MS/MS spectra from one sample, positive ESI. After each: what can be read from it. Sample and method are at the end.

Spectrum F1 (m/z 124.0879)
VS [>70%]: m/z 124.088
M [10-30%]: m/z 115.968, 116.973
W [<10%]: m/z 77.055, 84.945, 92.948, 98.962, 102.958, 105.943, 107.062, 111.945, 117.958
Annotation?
Mass differences fit NH3 to 107.062. Fragments with one fitting formula: 107.062 C6H7N2+. Retention 12.8 min.

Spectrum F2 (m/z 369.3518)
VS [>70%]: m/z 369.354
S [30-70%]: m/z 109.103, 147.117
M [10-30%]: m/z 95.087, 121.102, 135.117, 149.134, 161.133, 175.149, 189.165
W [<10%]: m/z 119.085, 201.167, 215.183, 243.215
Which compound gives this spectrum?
[M+H-2H2O]+ of C27H48O2; a weak lead is 5beta-cholestane-3alpha,7alpha-diol, CC(C)CCCC(C)C1CCC2C3C(O)CC4CC(O)CCC4(C)C3CCC12C or something close to it. Likely class: Steroids and steroid derivatives. Confidence 0.51. Retention 13.2 min.
Annotated peaks: 369.354 = C27H45+ precursor; 189.165 = C14H21+; 175.149 = C13H19+; 161.133 = C12H17+; 149.134 = C11H17+; 147.117 = C11H15+; 135.117 = C10H15+; 121.102 = C9H13+; 119.085 = C9H11+; 95.087 = C7H11+
Chance of each structure for C27H48O2 [M+H-2H2O]+: 5-beta-cholestan-3-beta,6-beta-diol, CC(C)CCCC(C)C1CCC2C3CC(O)C4CC(O)CCC4(C)C3CCC12C, p=0.13; CC(C)CCCC(C)C1CCC2C3CCC4CC(O)CC(O)C4(C)C3CCC12C, p=0.06; 5beta-cholestane-3alpha,7alpha-diol, CC(C)CCCC(C)C1CCC2C3C(O)CC4CC(O)CCC4(C)C3CCC12C, p=0.05; 5alpha-Hydroxycholesterol, CC(C)CCCC(C)C1CCC2C3CCC4(O)CC(O)CCC4(C)C3CCC12C, p=0.05; other, p=0.71

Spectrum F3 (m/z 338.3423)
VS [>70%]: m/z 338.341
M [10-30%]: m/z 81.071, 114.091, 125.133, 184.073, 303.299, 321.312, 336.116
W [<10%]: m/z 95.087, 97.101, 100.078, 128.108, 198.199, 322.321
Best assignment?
Fragments with one fitting formula: 128.108 C7H14NO+, 125.133 C9H17+, 81.071 C6H9+. Retention 13.0 min.

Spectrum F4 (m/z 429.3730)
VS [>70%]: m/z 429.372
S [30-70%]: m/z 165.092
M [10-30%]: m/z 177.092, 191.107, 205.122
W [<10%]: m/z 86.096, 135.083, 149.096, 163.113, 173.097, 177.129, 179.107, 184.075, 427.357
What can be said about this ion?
Fragments with one fitting formula: 163.113 C11H15O+, 86.096 C5H12N+. Retention 12.9 min.

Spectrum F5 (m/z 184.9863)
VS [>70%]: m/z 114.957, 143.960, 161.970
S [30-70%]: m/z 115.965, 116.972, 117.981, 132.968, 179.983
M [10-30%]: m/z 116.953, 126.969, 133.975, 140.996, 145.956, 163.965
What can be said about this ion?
Likely inorganic or metal-containing ion. Confidence 0.80. Retention 13.2 min.

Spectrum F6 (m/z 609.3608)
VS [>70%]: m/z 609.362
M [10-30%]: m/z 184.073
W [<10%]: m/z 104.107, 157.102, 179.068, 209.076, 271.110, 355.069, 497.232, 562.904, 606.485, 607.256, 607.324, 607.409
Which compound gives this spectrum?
Fragments with one fitting formula: 157.102 C12H13+. Retention 12.8 min.

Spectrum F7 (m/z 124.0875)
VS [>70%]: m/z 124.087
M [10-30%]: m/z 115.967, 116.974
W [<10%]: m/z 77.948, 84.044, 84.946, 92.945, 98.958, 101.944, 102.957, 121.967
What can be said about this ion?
Best ion formula, uncertain: C6H10N3+. Retention 12.9 min.

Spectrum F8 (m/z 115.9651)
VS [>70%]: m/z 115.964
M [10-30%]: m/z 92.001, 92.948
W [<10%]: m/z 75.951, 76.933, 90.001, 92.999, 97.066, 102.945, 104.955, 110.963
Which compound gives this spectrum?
Likely inorganic or metal-containing ion. Confidence 0.80. Retention 13.1 min.

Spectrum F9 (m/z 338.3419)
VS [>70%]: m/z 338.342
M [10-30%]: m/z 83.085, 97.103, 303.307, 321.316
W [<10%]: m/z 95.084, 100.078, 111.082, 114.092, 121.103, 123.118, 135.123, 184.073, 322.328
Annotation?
Mass differences fit H2O + NH3 to 303.307. Fragments with one fitting formula: 123.118 C9H15+, 114.092 C6H12NO+. Retention 12.9 min.

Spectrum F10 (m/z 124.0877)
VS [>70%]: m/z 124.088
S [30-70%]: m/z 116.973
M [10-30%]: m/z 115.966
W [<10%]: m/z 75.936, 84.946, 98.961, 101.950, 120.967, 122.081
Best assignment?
Best ion formula, uncertain: C6H10N3+. Retention 13.0 min.

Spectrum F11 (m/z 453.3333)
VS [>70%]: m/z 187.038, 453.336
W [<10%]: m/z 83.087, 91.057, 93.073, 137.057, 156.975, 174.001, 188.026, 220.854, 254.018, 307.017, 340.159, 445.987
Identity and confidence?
Best ion formula, uncertain: C28H46NaO3+. Confidence 0.66. Retention 13.3 min.
Annotated peaks: 453.336 = C28H46NaO3+ precursor; 187.038 = C9H8NaO3+
Chance of each structure for C28H46O3 [M+Na]+: Cerevisterol, CC(C)C(C)C=CC(C)C1CCC2C3=CC(O)C4(O)CC(O)CCC4(C)C3CCC21C, p=0.07; ergosta-7,22-dien-2beta,3alpha,9alpha-triol, CC(C)C(C)C=CC(C)C1CCC2C3=CCC4CC(O)C(O)CC4(C)C3(O)CCC21C, p=0.03; other, p=0.90

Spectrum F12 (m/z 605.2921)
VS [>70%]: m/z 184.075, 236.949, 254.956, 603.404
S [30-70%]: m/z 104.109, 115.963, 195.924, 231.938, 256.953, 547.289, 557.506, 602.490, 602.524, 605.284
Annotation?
No annotation. Retention 13.1 min.

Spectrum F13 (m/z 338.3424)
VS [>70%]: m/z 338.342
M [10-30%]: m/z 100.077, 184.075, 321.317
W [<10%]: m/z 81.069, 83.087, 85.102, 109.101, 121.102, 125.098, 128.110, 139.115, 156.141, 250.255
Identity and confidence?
Mass differences fit NH3 to 321.317. Fragments with one fitting formula: 121.102 C9H13+, 109.101 C8H13+, 100.077 C5H10NO+, 85.102 C6H13+. Retention 12.9 min.

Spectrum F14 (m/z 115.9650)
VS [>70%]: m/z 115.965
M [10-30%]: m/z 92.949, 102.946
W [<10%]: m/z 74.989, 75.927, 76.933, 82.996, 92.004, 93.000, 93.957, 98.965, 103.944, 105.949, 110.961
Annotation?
Likely inorganic or metal-containing ion. Confidence 0.80. Retention 13.2 min.

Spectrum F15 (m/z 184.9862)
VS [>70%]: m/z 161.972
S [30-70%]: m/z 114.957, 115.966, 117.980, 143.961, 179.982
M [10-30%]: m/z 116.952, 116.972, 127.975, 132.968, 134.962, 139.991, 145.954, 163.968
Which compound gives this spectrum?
Likely inorganic or metal-containing ion. Confidence 0.80. Retention 13.3 min.

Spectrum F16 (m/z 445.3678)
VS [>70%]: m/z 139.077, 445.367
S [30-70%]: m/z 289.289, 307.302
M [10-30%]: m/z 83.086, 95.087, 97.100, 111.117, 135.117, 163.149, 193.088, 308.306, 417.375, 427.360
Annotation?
Mass differences fit H2O to 427.360, CO to 417.375. Fragments with one fitting formula: 163.149 C12H19+, 139.077 C8H11O2+, 111.117 C8H15+, 83.086 C6H11+. Retention 12.8 min.

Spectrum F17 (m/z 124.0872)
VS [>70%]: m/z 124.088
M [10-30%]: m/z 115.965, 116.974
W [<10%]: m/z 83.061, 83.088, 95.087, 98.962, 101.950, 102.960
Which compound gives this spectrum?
Likely inorganic or metal-containing ion. Confidence 0.80. Retention 12.8 min.

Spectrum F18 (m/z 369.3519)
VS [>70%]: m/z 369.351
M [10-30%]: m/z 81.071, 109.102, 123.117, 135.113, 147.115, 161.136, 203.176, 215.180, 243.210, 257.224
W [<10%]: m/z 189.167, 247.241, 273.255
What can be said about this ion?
Fragments with one fitting formula: 135.113 C5H15N2O2+, 123.117 C9H15+, 109.102 C8H13+. Retention 13.2 min.

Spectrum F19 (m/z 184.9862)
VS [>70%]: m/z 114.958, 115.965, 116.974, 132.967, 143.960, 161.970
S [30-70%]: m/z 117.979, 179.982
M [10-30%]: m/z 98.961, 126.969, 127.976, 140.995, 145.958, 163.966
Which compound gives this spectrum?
Likely inorganic or metal-containing ion. Confidence 0.80. Retention 13.2 min.

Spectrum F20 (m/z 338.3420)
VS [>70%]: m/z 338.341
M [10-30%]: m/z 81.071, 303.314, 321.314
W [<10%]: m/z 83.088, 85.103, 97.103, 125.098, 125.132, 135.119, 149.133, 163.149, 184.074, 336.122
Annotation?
Fragments with one fitting formula: 81.071 C6H9+. Retention 12.9 min.

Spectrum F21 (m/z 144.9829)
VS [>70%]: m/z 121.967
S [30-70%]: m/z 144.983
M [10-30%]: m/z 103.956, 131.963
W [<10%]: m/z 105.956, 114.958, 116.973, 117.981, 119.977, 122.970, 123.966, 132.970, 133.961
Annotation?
Likely inorganic or metal-containing ion. Confidence 0.80. Retention 13.3 min.

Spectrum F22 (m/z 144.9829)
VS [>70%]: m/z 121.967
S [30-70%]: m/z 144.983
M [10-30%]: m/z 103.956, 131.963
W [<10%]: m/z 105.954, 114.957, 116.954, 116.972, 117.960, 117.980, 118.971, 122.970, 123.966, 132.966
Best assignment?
Likely inorganic or metal-containing ion. Confidence 0.80. Retention 13.3 min.

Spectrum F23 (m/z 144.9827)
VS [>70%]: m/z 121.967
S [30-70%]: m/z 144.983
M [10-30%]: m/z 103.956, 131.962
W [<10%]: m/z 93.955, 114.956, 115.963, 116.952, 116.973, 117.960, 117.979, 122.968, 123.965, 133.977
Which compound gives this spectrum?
Likely inorganic or metal-containing ion. Confidence 0.80. Retention 13.2 min.

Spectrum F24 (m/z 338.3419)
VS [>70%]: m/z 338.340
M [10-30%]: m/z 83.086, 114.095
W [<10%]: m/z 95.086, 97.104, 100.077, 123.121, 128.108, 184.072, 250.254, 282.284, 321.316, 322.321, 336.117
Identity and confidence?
Mass differences fit NH3 to 321.316. Fragments with one fitting formula: 128.108 C7H14NO+, 95.086 C7H11+, 83.086 C6H11+. Retention 13.0 min.

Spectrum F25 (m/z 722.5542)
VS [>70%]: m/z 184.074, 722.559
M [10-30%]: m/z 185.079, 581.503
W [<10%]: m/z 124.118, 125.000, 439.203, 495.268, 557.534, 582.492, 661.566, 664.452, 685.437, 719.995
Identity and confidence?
Formula candidates: C40H77NNaO8+, score 0.09. Retention 12.8 min.

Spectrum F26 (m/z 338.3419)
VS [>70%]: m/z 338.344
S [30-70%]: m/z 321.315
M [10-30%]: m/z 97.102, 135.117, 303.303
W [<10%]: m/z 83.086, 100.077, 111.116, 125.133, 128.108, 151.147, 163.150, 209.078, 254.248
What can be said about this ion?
Composition C22H44NO+; not identified further. Retention 13.0 min.

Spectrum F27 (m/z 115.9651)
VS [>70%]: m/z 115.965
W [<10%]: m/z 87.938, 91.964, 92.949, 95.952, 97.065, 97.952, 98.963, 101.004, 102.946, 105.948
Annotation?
Likely inorganic or metal-containing ion. Confidence 0.65. Retention 13.2 min.

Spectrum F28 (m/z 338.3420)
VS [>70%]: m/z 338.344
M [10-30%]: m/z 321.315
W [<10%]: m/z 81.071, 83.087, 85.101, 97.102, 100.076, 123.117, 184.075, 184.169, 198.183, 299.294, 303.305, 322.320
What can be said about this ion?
Fragments with one fitting formula: 123.117 C9H15+, 100.076 C5H10NO+, 97.102 C7H13+. Retention 12.9 min.

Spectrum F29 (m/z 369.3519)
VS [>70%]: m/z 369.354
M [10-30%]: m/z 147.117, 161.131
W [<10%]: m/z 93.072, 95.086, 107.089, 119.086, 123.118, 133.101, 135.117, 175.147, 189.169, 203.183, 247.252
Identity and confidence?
Composition C27H45+; not identified further. Retention 13.2 min.

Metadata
Organism: Mus musculus
Mass spectrometer: maXis 4G
Preparation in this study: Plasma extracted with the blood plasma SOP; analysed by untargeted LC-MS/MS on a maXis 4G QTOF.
Group: germ-free mouse
Study: Nobel twin study blood plasma
